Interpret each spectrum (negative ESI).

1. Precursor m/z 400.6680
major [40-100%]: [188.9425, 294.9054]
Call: Likely inorganic or metal-containing ion. This scan alone may not settle the call. Observed at 338 s.

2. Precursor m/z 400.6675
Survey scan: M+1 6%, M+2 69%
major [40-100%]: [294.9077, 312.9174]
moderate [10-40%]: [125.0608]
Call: Likely inorganic or metal-containing ion. This scan alone may not settle the call. Observed at 342 s.

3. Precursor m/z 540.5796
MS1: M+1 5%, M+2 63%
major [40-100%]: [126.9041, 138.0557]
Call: Likely inorganic or metal-containing ion. This scan alone may not settle the call. Observed at 343 s.

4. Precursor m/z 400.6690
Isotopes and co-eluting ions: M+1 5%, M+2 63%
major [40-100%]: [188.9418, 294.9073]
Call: Likely inorganic or metal-containing ion. This scan alone may not settle the call. Observed at 343 s.

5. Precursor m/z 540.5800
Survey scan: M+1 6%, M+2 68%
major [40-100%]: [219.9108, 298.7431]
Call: Likely inorganic or metal-containing ion. This scan alone may not settle the call. Observed at 345 s.

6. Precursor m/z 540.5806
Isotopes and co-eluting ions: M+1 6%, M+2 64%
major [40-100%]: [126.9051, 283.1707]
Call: Likely inorganic or metal-containing ion. This scan alone may not settle the call. Observed at 346 s.

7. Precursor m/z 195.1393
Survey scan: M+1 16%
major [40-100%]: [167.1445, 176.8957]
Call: Losses from the precursor: CO to 167.1445. Tentative composition C12H19O2-. Some main peaks are unassigned, so the spectrum may be mixed. Observed at 364 s.

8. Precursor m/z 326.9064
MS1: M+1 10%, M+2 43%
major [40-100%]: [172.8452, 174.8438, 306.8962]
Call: Likely inorganic or metal-containing ion. This scan alone may not settle the call. Observed at 373 s.

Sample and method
Sample origin: Asparagopsis taxiformis
Acquired on: Bruker timsTOF
Time: Winter
Material: gametophyte thalli
Sampling year: 2021
Run details: site: Bat galim; temp: 20
Data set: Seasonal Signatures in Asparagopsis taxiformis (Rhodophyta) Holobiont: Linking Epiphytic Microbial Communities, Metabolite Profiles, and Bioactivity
